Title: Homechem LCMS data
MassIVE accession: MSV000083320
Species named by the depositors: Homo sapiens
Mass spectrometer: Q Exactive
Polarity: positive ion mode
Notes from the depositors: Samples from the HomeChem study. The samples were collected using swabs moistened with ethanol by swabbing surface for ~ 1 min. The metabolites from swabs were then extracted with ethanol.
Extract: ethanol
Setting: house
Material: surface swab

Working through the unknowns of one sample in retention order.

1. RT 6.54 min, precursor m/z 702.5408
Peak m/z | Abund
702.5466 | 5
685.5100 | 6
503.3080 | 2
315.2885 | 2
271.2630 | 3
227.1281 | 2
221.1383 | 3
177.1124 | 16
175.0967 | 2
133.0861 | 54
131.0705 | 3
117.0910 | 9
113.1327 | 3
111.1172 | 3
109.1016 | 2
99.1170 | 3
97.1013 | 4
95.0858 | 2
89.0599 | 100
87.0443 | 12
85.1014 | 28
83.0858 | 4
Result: Ion C35H76NO12+, likely [M+NH4]+ of C35H72O12; structure open. Class: Organooxygen compounds.
Chance of each structure for C35H72O12 [M+NH4]+: 47% CCCCCCCCCCCCCOCCOCCOCCOCCOCCOCCOCCOCCOCCOCCOCCO; 4% CC(C)CCCCCCCCCCOCCOCCOCCOCCOCCOCCOCCOCCOCCOCCOCCO; 49% none of these
Peak assignments: 685.5100 C35H73O12+; 177.1124 C8H17O4+; 117.0910 C6H13O2+; 97.1013 C7H13+; 89.0599 C4H9O2+; 87.0443 C4H7O2+; 85.1014 C6H13+; 83.0858 C6H11+

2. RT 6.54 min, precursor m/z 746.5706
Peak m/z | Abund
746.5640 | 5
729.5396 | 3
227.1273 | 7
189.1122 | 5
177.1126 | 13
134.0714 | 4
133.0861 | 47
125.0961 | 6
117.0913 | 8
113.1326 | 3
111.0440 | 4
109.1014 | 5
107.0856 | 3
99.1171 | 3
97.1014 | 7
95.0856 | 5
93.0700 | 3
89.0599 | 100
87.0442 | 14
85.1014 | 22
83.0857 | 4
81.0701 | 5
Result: Low-mass fragments fit 117.0913 C6H13O2+, 97.1014 C7H13+, 95.0856 C7H11+, 89.0599 C4H9O2+, 87.0442 C4H7O2+, 85.1014 C6H13+. Possible markers: 89.0599 (polyethylene glycol unit).

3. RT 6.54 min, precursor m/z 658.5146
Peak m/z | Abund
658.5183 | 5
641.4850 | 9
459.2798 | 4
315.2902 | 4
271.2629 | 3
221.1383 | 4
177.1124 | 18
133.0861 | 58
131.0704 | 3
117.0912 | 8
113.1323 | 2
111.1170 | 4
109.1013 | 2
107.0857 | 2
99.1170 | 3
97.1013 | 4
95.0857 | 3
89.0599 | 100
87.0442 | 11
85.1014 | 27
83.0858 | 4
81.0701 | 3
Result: [M+NH4]+ of C33H68O11; a weak lead is C13-Alcohol-10-ethoxylate, CCCCCCCCCCCCCOCCOCCOCCOCCOCCOCCOCCOCCOCCOCCO or something close to it. Class: Organooxygen compounds.
Chance of each structure for C33H68O11 [M+NH4]+: 41% C13-Alcohol-10-ethoxylate, CCCCCCCCCCCCCOCCOCCOCCOCCOCCOCCOCCOCCOCCOCCO; 5% CC(C)CCCCCCCCCCOCCOCCOCCOCCOCCOCCOCCOCCOCCOCCO; 54% none of these
Peak assignments: 658.5183 C33H72NO11+ precursor; 641.4850 C33H69O11+; 177.1124 C8H17O4+; 117.0912 C6H13O2+; 89.0599 C4H9O2+; 87.0442 C4H7O2+; 85.1014 C6H13+

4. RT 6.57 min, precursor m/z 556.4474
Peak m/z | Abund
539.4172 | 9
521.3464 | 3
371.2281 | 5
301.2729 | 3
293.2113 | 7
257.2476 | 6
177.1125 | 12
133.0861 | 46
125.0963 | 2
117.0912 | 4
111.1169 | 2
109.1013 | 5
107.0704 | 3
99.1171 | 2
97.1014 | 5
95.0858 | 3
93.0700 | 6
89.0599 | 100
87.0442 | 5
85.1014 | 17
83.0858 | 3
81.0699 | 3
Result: Low-mass fragments fit 93.0700 C7H9+, 89.0599 C4H9O2+, 87.0442 C4H7O2+, 85.1014 C6H13+. Possible markers: 89.0599 (polyethylene glycol unit).

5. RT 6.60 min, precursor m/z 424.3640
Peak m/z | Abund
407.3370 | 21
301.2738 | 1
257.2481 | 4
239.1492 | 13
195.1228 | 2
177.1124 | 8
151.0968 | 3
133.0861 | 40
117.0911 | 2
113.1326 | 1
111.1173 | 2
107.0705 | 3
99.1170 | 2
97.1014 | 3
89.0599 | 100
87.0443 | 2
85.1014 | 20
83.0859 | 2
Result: Likely Laureth-5, CCCCCCCCCCCCOCCOCCOCCOCCOCCO or a close isomer (C22H46O6, [M+NH4]+). Class: Organooxygen compounds.
Chance of each structure for C22H46O6 [M+NH4]+: 82% Laureth-5, CCCCCCCCCCCCOCCOCCOCCOCCOCCO; 18% none of these
Peak assignments: 407.3370 C22H47O6+; 239.1492 C10H23O6+; 85.1014 C6H13+

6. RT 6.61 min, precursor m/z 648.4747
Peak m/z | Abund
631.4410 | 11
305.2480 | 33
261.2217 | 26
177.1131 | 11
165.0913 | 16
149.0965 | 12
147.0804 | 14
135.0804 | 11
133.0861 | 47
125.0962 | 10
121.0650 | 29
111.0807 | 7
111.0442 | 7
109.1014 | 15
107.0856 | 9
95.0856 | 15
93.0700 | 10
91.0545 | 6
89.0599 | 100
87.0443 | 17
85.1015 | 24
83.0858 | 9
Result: Low-mass fragments fit 165.0913 C10H13O2+, 121.0650 C8H9O+, 111.0807 C7H11O+, 111.0442 C6H7O2+, 109.1014 C8H13+, 107.0856 C8H11+, 95.0856 C7H11+, 93.0700 C7H9+, 91.0545 C7H7+, 89.0599 C4H9O2+, 87.0443 C4H7O2+, 85.1015 C6H13+, 83.0858 C6H11+. Possible markers: 89.0599 (polyethylene glycol unit).

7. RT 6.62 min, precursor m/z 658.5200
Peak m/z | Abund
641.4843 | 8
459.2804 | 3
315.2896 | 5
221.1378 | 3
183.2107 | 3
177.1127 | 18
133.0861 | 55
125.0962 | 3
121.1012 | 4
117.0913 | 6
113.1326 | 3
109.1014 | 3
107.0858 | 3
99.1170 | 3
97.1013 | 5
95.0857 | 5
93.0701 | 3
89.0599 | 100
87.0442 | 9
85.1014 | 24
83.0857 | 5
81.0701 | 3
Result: Low-mass fragments fit 117.0913 C6H13O2+, 97.1013 C7H13+, 89.0599 C4H9O2+, 87.0442 C4H7O2+, 85.1014 C6H13+. Possible markers: 89.0599 (polyethylene glycol unit).

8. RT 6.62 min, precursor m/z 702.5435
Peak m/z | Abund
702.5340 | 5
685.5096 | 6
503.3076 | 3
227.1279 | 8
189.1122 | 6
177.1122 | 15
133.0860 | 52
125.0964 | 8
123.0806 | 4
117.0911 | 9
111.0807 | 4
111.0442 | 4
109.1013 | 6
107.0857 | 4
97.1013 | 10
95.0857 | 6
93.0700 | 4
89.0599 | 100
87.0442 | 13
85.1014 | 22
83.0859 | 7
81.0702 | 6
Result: Low-mass fragments fit 117.0911 C6H13O2+, 109.1013 C8H13+, 97.1013 C7H13+, 95.0857 C7H11+, 89.0599 C4H9O2+, 87.0442 C4H7O2+, 85.1014 C6H13+, 83.0859 C6H11+, 81.0702 C6H9+. Possible markers: 89.0599 (polyethylene glycol unit).

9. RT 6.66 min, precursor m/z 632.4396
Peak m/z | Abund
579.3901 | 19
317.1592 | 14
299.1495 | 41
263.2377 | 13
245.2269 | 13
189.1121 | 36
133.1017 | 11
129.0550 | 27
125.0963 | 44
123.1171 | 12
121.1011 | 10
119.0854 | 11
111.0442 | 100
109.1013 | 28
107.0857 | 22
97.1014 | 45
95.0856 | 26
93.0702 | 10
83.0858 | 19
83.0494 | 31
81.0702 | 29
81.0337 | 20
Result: Ion C33H62NO10+, likely [M+NH4]+ of C33H58O10; structure open. A better scan would help confirm this.
Chance of each structure for C33H58O10 [M+NH4]+: 44% CCCCCCCCCc1ccc(OCCOCCOCCOCCOCCOCCOCCOCCOC(C)=O)cc1; 4% CCCCCCCCCc1ccc(OCCOCCOCCOCCOCCOCCOCCOCCOCC=O)cc1; 52% none of these
Peak assignments: 579.3901 C33H55O8+; 317.1592 C15H25O7+; 299.1495 C15H23O6+; 263.2377 C18H31O+; 245.2269 C18H29+; 189.1121 C9H17O4+; 129.0550 C6H9O3+; 123.1171 C9H15+; 119.0854 C9H11+; 111.0442 C6H7O2+; 109.1013 C8H13+; 107.0857 C8H11+; 97.1014 C7H13+; 95.0856 C7H11+; 93.0702 C7H9+; 83.0858 C6H11+; 83.0494 C5H7O+; 81.0702 C6H9+; 81.0337 C5H5O+

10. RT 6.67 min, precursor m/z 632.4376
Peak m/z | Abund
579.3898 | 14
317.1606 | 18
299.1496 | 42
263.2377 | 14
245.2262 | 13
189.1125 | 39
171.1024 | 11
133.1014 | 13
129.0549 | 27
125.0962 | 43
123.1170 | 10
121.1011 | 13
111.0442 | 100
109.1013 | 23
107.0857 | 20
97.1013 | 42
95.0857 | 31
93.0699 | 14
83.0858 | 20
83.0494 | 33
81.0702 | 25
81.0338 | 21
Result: Tentatively CCCCCCCCCc1ccc(OCCOCCOCCOCCOCCOCCOCCOCCOC(C)=O)cc1 (C33H58O10, [M+NH4]+). A better scan would help confirm this.
Chance of each structure for C33H58O10 [M+NH4]+: 56% CCCCCCCCCc1ccc(OCCOCCOCCOCCOCCOCCOCCOCCOC(C)=O)cc1; 4% CCCCCCCCCc1ccc(OCCOCCOCCOCCOCCOCCOCCOCCOCC=O)cc1; 40% none of these
Peak assignments: 579.3898 C33H55O8+; 317.1606 C15H25O7+; 299.1496 C15H23O6+; 263.2377 C18H31O+; 245.2262 C18H29+; 189.1125 C9H17O4+; 171.1024 C9H15O3+; 129.0549 C6H9O3+; 123.1170 C9H15+; 111.0442 C6H7O2+; 109.1013 C8H13+; 107.0857 C8H11+; 97.1013 C7H13+; 95.0857 C7H11+; 93.0699 C7H9+; 83.0858 C6H11+; 83.0494 C5H7O+; 81.0702 C6H9+; 81.0338 C5H5O+

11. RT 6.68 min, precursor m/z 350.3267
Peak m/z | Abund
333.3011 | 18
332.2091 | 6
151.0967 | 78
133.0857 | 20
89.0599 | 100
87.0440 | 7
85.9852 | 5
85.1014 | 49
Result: [M+NH4]+ of C19H40O4; a weak lead is 2-[2-(2-tridecoxyethoxy)ethoxy]ethanol, CCCCCCCCCCCCCOCCOCCOCCO or something close to it. Class: Organooxygen compounds.
Chance of each structure for C19H40O4 [M+NH4]+: 56% 2-[2-(2-tridecoxyethoxy)ethoxy]ethanol, CCCCCCCCCCCCCOCCOCCOCCO; 44% none of these
Peak assignments: 333.3011 C19H41O4+; 151.0967 C6H15O4+; 87.0440 C4H7O2+; 85.1014 C6H13+

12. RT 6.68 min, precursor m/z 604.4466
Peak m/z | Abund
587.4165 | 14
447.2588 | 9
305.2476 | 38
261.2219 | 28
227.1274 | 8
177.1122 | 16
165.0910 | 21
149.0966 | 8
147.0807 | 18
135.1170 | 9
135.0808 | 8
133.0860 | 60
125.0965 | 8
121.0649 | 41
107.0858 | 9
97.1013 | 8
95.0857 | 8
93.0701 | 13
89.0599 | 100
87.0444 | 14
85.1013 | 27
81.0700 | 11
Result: Low-mass fragments fit 135.1170 C10H15+, 121.0649 C8H9O+, 107.0858 C8H11+, 97.1013 C7H13+, 95.0857 C7H11+, 93.0701 C7H9+, 89.0599 C4H9O2+, 87.0444 C4H7O2+, 85.1013 C6H13+, 81.0700 C6H9+. Possible markers: 89.0599 (polyethylene glycol unit).

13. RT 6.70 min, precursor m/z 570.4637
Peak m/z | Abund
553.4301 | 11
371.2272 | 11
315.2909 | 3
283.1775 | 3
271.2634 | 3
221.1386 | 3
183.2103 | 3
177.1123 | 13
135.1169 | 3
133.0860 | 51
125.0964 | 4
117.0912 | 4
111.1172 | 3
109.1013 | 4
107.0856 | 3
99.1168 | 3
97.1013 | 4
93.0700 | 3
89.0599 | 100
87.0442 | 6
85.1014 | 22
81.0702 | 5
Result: Low-mass fragments fit 89.0599 C4H9O2+, 87.0442 C4H7O2+, 85.1014 C6H13+, 81.0702 C6H9+. Possible markers: 89.0599 (polyethylene glycol unit).

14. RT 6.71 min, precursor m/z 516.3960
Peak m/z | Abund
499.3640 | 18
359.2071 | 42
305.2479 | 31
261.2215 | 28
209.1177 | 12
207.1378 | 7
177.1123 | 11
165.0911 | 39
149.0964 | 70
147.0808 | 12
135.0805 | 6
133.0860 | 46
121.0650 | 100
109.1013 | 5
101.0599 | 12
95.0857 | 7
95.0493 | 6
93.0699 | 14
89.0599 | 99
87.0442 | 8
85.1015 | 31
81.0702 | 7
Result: Low-mass fragments fit 121.0650 C8H9O+, 109.1013 C8H13+, 101.0599 C5H9O2+, 95.0857 C7H11+, 95.0493 C6H7O+, 93.0699 C7H9+, 89.0599 C4H9O2+, 87.0442 C4H7O2+, 85.1015 C6H13+, 81.0702 C6H9+. Possible markers: 89.0599 (polyethylene glycol unit).

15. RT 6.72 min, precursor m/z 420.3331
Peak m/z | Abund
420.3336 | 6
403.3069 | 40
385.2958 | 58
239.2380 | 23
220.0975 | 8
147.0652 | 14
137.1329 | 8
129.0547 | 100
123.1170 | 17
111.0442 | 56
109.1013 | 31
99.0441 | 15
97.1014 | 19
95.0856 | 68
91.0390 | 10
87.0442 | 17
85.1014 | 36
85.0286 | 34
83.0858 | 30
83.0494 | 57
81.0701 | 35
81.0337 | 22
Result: [M+NH4]+ of C22H42O6; a weak lead is Span 40, CCCCCCCCCCCCCCCC(=O)OCC(O)C1OCC(O)C1O or something close to it. Class: Fatty Acyls.
Chance of each structure for C22H42O6 [M+NH4]+: 52% Span 40, CCCCCCCCCCCCCCCC(=O)OCC(O)C1OCC(O)C1O; 6% CCCCCCCCCCCCCCCC(=O)OC(CO)C1OCC(O)C1O; 4% (3,4,5-trihydroxyoxan-2-yl)methyl hexadecanoate, CCCCCCCCCCCCCCCC(=O)OCC1OCC(O)C(O)C1O; 38% none of these
Peak assignments: 420.3336 C22H46NO6+ precursor; 403.3069 C22H43O6+; 385.2958 C22H41O5+; 239.2380 C16H31O+; 147.0652 C6H11O4+; 137.1329 C10H17+; 129.0547 C6H9O3+; 123.1170 C9H15+; 111.0442 C6H7O2+; 109.1013 C8H13+; 99.0441 C5H7O2+; 97.1014 C7H13+; 95.0856 C7H11+; 91.0390 C3H7O3+; 87.0442 C4H7O2+; 85.1014 C6H13+; 85.0286 C4H5O2+; 83.0858 C6H11+; 83.0494 C5H7O+; 81.0701 C6H9+; 81.0337 C5H5O+

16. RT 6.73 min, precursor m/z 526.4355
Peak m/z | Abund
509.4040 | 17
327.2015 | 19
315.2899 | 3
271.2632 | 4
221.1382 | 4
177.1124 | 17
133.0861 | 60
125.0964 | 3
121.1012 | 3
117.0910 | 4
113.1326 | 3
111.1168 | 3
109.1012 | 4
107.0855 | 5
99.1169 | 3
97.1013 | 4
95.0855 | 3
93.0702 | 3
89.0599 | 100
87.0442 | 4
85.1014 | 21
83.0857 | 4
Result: Low-mass fragments fit 89.0599 C4H9O2+, 85.1014 C6H13+. Possible markers: 89.0599 (polyethylene glycol unit).

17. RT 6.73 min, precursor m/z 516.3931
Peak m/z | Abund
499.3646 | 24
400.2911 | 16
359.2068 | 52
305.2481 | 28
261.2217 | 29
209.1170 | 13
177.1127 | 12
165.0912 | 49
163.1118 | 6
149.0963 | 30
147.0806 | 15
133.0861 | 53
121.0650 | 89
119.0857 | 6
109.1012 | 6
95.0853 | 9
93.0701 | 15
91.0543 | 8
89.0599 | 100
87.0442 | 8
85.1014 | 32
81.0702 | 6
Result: [M+NH4]+ of C28H50O7; a weak lead is CCCCCCCCCCc1ccc(OCCOCCOCCOCCOCCOCCO)cc1 or something close to it.
Chance of each structure for C28H50O7 [M+NH4]+: 30% CCCCCCCCCCc1ccc(OCCOCCOCCOCCOCCOCCO)cc1; 3% CCCCCCCC(C)(C)c1ccc(OCCOCCOCCOCCOCCOCCO)cc1 (in silico); 67% none of these
Peak assignments: 499.3646 C28H51O7+; 359.2068 C18H31O7+; 261.2217 C18H29O+; 209.1170 C12H17O3+; 165.0912 C10H13O2+; 163.1118 C11H15O+; 147.0806 C10H11O+; 121.0650 C8H9O+; 119.0857 C9H11+; 109.1012 C8H13+; 95.0853 C7H11+; 93.0701 C7H9+; 91.0543 C7H7+; 87.0442 C4H7O2+; 85.1014 C6H13+; 81.0702 C6H9+

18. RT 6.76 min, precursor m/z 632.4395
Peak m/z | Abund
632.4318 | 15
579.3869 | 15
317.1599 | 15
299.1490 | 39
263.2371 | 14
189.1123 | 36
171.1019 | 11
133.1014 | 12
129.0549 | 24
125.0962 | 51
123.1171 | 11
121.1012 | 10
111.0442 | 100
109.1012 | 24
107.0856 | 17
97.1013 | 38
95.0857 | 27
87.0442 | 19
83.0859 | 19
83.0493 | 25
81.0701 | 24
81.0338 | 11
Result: Ion C33H62NO10+, likely [M+NH4]+ of C33H58O10; structure open. A better scan would help confirm this.
Chance of each structure for C33H58O10 [M+NH4]+: 44% CCCCCCCCCc1ccc(OCCOCCOCCOCCOCCOCCOCCOCCOC(C)=O)cc1; 4% CCCCCCCCCc1ccc(OCCOCCOCCOCCOCCOCCOCCOCCOCC=O)cc1; 52% none of these
Peak assignments: 632.4318 C33H62NO10+ precursor; 317.1599 C15H25O7+; 299.1490 C15H23O6+; 263.2371 C18H31O+; 189.1123 C9H17O4+; 171.1019 C9H15O3+; 129.0549 C6H9O3+; 123.1171 C9H15+; 111.0442 C6H7O2+; 109.1012 C8H13+; 107.0856 C8H11+; 97.1013 C7H13+; 95.0857 C7H11+; 87.0442 C4H7O2+; 83.0859 C6H11+; 83.0493 C5H7O+; 81.0701 C6H9+; 81.0338 C5H5O+

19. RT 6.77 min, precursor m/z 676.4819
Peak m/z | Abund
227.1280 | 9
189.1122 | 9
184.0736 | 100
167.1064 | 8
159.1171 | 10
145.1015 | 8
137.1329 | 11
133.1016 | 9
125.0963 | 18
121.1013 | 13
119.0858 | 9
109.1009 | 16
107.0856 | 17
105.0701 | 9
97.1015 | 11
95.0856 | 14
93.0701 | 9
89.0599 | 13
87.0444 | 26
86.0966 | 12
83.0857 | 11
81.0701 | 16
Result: Tentative formulas, best first: C36H70NO8S+ 0.71. The first would be C36H69NO8S as [M+H]+. If C36H70NO8S+: fragment formulas: 227.1280 C12H19O4+, 189.1122 C9H17O4+, 167.1064 C10H15O2+, 159.1171 C12H15+, 145.1015 C11H13+, 137.1329 C10H17+, 119.0858 C9H11+, 109.1009 C8H13+, 107.0856 C8H11+, 105.0701 C8H9+, 97.1015 C7H13+, 95.0856 C7H11+, 93.0701 C7H9+, 87.0444 C4H7O2+, 86.0966 C5H12N+, 83.0857 C6H11+, 81.0701 C6H9+.

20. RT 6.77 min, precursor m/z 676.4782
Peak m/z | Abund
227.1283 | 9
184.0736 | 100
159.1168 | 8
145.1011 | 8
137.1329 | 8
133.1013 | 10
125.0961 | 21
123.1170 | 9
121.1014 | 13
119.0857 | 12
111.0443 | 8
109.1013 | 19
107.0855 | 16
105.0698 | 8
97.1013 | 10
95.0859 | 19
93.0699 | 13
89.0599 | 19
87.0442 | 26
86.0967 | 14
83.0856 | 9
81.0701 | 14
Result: Tentative formulas, best first: C39H66NO8+ 0.52. If C39H66NO8+: main product ions: 227.1283 C12H19O4+, 159.1168 C12H15+, 145.1011 C11H13+, 137.1329 C10H17+, 123.1170 C9H15+, 119.0857 C9H11+, 111.0443 C6H7O2+, 109.1013 C8H13+, 107.0855 C8H11+, 105.0698 C8H9+, 97.1013 C7H13+, 95.0859 C7H11+, 93.0699 C7H9+, 87.0442 C4H7O2+, 86.0967 C5H12N+, 83.0856 C6H11+, 81.0701 C6H9+.

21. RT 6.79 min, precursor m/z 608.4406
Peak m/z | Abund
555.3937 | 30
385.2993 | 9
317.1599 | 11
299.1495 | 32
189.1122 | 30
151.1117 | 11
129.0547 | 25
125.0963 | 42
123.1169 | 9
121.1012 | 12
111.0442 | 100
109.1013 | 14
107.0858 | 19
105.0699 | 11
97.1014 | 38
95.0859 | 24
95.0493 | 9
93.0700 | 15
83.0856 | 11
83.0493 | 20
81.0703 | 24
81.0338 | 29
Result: Tentative formulas, best first: C35H59N3NaO4+ 0.09. Low-mass fragments fit 151.1117 C10H15O+, 129.0547 C6H9O3+, 123.1169 C9H15+, 111.0442 C6H7O2+, 109.1013 C8H13+, 107.0858 C8H11+, 105.0699 C8H9+, 97.1014 C7H13+, 95.0859 C7H11+, 95.0493 C6H7O+, 93.0700 C7H9+, 83.0856 C6H11+, 83.0493 C5H7O+, 81.0703 C6H9+, 81.0338 C5H5O+.

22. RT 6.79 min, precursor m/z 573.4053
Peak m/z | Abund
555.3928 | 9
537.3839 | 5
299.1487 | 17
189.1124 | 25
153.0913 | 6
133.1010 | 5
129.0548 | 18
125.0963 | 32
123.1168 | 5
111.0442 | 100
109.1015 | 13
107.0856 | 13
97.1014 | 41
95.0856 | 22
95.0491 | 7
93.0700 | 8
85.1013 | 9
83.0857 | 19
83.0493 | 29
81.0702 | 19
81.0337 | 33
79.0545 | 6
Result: Low-mass fragments fit 153.0913 C9H13O2+, 129.0548 C6H9O3+, 111.0442 C6H7O2+, 109.1015 C8H13+, 107.0856 C8H11+, 97.1014 C7H13+, 95.0856 C7H11+, 95.0491 C6H7O+, 93.0700 C7H9+, 85.1013 C6H13+, 83.0857 C6H11+, 83.0493 C5H7O+, 81.0702 C6H9+, 81.0337 C5H5O+, 79.0545 C6H7+.
